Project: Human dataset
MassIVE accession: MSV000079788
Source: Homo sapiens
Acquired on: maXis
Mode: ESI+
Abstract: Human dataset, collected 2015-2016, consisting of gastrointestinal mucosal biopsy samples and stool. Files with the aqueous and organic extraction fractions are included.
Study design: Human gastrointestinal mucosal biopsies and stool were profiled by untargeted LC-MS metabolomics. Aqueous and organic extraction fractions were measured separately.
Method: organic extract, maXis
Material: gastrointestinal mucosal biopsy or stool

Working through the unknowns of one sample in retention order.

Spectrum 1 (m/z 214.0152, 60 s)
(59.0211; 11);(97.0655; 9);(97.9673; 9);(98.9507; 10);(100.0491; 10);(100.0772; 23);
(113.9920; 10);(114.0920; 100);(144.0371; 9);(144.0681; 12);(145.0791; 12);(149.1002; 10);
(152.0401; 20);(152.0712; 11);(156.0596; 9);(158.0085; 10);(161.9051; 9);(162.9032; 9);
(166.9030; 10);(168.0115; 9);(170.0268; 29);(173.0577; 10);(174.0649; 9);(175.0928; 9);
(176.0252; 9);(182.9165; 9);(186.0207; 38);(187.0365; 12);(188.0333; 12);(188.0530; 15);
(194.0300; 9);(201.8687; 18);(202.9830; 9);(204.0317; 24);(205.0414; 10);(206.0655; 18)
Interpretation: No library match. No confident formula. Mass differences fit CO to 186.0207.

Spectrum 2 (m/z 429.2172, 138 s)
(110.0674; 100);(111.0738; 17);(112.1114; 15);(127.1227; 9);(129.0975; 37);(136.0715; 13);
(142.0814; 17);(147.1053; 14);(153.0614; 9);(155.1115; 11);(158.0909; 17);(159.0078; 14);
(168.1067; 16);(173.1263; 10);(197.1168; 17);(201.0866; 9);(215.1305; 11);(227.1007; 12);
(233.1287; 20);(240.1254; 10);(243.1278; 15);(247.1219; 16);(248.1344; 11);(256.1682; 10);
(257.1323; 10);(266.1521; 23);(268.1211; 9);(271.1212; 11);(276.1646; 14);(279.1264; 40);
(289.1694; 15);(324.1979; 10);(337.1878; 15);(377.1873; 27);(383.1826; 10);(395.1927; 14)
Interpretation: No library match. No confident formula. Low-mass fragments fit 127.1227 C7H15N2+, 112.1114 C7H14N+.

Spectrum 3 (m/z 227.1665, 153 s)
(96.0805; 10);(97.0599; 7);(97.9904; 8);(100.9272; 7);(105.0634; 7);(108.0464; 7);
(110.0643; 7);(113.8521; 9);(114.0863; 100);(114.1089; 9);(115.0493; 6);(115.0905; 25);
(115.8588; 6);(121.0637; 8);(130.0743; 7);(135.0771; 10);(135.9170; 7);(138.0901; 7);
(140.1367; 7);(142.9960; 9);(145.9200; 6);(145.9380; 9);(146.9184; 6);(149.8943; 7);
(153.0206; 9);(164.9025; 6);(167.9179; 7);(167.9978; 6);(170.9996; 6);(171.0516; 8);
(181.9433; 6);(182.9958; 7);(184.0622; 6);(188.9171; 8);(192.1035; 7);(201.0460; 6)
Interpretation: The ion at 114.0863 would be the monomer if this is a proton-bound dimer. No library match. No confident formula.

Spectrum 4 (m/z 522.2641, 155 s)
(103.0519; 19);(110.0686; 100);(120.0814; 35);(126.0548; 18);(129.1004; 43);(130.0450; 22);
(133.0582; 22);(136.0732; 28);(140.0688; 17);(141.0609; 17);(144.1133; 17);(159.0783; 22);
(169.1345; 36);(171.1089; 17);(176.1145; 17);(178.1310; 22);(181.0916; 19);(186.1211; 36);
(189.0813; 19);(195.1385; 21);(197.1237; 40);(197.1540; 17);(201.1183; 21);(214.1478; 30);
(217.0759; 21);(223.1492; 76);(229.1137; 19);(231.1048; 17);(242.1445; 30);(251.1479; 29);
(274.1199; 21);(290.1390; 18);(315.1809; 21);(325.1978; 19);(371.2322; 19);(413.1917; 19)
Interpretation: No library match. No confident formula. Low-mass fragments fit 169.1345 C9H17N2O+, 120.0814 C8H10N+. Possible markers: 120.0814 (phenylalanine immonium).
